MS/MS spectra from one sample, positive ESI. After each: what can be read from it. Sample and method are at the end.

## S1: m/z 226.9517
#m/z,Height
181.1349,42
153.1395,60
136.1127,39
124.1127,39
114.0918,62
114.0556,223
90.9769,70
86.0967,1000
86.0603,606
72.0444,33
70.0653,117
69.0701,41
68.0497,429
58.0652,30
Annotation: No formula scored well. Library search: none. Eluted at 0.8 min.

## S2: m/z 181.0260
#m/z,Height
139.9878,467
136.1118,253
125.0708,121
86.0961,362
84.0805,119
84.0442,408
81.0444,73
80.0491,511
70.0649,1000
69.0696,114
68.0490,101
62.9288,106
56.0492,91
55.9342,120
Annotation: Small ions: 84.0442 C4H6NO+, 69.0696 C5H9+, 56.0492 C3H6N+. Possible markers: 84.0442 (glutamate or glutamine fragment). No formula scored well. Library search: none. Eluted at 0.8 min.

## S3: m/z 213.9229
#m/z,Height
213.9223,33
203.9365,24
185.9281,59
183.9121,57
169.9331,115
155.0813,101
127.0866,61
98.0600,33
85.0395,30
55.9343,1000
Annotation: Reads as inorganic or metal-containing ion. Eluted at 0.8 min.

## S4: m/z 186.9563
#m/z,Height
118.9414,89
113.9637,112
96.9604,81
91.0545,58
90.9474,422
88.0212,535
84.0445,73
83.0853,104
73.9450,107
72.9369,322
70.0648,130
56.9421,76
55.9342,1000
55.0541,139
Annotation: Reads as inorganic or metal-containing ion. Eluted at 0.8 min.

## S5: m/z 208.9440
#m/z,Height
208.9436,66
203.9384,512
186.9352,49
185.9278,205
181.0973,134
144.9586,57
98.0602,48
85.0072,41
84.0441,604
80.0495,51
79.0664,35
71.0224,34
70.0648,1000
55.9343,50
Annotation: Probably not a sample metabolite as such: iron adduct ion, FeC3H7NO4S+. Eluted at 0.8 min.

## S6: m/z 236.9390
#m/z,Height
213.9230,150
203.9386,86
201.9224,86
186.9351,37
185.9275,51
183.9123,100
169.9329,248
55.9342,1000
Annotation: Reads as inorganic or metal-containing ion. Eluted at 0.8 min.

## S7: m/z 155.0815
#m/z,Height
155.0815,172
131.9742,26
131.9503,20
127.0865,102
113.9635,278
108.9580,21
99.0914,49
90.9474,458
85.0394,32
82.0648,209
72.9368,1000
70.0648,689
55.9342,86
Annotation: Ion formula probably C7H11N2O2+. Some main peaks are unassigned, so the spectrum may be mixed. Eluted at 0.8 min.

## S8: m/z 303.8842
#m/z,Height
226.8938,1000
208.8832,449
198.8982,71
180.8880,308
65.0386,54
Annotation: Reads as inorganic or metal-containing ion. Eluted at 0.9 min.

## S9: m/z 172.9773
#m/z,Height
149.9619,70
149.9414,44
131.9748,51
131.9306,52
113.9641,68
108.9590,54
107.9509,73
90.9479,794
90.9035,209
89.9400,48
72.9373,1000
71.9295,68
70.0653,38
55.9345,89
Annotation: Reads as inorganic or metal-containing ion. Eluted at 0.9 min.

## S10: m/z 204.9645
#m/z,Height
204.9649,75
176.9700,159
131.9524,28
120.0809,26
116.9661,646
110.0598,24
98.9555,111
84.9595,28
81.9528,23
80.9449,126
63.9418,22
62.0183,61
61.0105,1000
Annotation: Reads as inorganic or metal-containing ion. Eluted at 0.9 min.

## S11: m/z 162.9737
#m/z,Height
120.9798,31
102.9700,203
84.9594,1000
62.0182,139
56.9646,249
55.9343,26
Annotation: Reads as inorganic or metal-containing ion. Eluted at 0.9 min.

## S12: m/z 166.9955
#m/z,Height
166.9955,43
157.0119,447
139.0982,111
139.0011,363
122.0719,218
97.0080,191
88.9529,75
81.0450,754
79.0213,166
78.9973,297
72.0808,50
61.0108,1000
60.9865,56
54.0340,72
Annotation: Precursor loses CO to 139.0011. No formula scored well. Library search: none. Eluted at 0.9 min.

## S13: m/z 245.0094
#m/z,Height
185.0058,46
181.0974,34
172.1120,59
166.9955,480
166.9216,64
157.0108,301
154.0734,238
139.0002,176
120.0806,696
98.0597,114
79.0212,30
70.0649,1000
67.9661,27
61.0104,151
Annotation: No formula scored well. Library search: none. Eluted at 1.0 min.

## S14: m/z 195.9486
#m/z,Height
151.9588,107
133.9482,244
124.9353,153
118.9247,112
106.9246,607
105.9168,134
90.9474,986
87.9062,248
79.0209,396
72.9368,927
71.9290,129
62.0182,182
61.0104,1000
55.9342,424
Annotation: Reads as inorganic or metal-containing ion. Eluted at 1.0 min.

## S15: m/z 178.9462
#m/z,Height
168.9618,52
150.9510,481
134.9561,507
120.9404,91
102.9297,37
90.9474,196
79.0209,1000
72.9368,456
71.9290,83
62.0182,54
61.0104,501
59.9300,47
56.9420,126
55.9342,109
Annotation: Reads as inorganic or metal-containing ion. Eluted at 1.0 min.

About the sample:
Mass spectrometer: Orbitrap ID-X
Study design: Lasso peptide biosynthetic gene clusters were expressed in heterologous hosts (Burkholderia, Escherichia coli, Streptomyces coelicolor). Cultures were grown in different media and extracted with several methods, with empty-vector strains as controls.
Sample: method: Orbitrap ID-X LC-MS/MS; run type: standard
Title: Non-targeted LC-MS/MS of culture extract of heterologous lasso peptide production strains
